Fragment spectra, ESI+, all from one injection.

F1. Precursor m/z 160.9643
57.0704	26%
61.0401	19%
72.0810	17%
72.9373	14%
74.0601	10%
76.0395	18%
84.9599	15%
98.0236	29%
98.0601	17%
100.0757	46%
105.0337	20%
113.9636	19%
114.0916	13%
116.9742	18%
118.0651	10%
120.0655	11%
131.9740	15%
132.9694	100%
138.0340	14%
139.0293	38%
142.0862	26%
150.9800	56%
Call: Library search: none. No formula scored well. Mass differences fit CO to 132.9694, CO2 to 116.9742. It comes off at 176 s.

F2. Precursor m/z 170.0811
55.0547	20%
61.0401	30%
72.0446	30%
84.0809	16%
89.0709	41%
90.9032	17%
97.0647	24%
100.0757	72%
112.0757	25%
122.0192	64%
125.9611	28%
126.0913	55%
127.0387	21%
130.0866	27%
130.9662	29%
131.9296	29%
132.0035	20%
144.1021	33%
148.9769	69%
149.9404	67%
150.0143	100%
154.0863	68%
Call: Ion formula C8H12NO3+; adduct and structure open. A better scan would help confirm this. Some main peaks are unassigned, so the spectrum may be mixed. It comes off at 178 s.

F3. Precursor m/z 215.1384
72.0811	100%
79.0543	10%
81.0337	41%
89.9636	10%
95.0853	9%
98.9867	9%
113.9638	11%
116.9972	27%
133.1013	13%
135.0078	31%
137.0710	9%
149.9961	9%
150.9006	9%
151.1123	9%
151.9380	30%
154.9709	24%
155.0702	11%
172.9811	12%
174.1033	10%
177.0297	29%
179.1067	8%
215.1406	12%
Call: Ion formula probably C10H19N2O3+. A better scan would help confirm this. It comes off at 181 s.

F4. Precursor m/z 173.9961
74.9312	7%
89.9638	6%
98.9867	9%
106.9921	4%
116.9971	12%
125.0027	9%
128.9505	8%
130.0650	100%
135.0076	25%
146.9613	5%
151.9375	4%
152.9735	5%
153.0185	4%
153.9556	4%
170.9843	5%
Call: Likely iron adduct ion: FeC3H8N3O2+. A better scan would help confirm this. (p = 0.95). It comes off at 161 s.

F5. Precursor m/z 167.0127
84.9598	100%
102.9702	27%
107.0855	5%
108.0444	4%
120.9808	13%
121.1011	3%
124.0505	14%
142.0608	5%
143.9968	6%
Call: Likely inorganic or metal-containing ion. A better scan would help confirm this. (p = 0.78). It comes off at 162 s.

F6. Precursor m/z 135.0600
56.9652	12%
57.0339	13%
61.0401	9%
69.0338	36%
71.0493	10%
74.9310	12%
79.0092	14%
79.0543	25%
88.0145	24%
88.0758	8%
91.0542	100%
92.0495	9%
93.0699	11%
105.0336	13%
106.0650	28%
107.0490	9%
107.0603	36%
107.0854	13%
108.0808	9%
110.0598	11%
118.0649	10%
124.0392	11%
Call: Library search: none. No formula scored well. Small ions: 88.0758 C4H10NO+, 71.0493 C4H7O+, 57.0339 C3H5O+. It comes off at 186 s.

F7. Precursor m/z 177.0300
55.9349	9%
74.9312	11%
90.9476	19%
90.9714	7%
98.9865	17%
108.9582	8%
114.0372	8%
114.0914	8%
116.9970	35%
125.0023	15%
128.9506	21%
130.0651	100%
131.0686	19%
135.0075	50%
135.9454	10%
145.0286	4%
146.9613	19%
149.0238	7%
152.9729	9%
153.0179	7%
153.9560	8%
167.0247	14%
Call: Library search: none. No formula scored well. It comes off at 175 s.

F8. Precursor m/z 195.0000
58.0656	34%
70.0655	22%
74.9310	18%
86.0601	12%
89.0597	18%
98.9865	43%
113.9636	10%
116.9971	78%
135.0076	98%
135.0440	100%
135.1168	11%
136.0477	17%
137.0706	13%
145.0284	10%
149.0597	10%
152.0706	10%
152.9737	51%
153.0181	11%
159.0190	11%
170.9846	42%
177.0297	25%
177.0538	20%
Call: Likely calcium adduct ion: CaC4H11O4S+. (p = 0.53). It comes off at 162 s.

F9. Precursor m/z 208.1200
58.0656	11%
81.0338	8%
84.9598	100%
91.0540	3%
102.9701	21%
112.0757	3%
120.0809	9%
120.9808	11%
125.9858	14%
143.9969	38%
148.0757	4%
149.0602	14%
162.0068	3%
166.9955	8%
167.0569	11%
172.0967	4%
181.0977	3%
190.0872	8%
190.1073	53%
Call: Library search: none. No formula scored well. Small ions: 58.0656 C3H8N+. It comes off at 160 s.

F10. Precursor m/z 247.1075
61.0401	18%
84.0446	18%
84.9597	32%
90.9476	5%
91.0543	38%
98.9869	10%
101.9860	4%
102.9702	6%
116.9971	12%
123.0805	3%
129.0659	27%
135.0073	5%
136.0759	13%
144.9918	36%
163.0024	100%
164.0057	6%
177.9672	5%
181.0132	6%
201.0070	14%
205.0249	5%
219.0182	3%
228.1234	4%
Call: Ion formula C13H15N2O3+; adduct and structure open. Some main peaks are unassigned, so the spectrum may be mixed. It comes off at 162 s.

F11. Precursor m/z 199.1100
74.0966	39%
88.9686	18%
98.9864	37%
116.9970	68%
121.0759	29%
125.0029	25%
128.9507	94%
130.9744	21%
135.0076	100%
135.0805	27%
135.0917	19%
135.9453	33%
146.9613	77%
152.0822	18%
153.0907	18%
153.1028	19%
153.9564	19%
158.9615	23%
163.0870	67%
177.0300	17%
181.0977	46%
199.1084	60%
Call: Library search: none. No formula scored well. Small ions: 153.1028 C8H13N2O+, 135.0805 C9H11O+, 74.0966 C4H12N+. It comes off at 161 s.

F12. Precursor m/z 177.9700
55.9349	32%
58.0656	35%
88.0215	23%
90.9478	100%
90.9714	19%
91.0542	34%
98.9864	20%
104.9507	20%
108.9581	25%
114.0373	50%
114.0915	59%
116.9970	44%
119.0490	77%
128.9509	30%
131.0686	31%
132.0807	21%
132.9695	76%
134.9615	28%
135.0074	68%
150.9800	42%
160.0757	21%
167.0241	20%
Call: Likely inorganic or metal-containing ion. A better scan would help confirm this. (p = 0.78). It comes off at 180 s.

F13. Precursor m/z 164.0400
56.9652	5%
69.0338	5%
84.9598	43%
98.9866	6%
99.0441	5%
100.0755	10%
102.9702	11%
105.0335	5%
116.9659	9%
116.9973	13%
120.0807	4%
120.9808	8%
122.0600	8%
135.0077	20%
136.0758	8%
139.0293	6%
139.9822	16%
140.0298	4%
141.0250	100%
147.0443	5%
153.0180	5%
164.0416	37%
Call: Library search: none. No formula scored well. It comes off at 164 s.

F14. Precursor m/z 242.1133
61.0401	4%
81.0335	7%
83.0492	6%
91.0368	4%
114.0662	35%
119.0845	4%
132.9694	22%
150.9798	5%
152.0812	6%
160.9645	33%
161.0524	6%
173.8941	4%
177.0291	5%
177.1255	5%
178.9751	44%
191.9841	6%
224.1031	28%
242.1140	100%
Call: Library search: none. No formula scored well. Mass differences fit H2O to 224.1031. Small ions: 152.0812 C7H10N3O+, 114.0662 C4H8N3O+, 83.0492 C5H7O+, 81.0335 C5H5O+. It comes off at 179 s.

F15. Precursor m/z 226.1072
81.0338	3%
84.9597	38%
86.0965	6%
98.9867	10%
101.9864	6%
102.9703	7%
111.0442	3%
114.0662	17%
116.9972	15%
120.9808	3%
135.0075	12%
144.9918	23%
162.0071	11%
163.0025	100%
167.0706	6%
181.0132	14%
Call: Ion formula probably C11H16NO4+. Some main peaks are unassigned, so the spectrum may be mixed. It comes off at 172 s.

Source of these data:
MS platform: Q Exactive
Sample metadata: method: C18 RP-UHPLC positive mode, Q Exactive; run type: blank
Study: SEED Grants - - Urine
MassIVE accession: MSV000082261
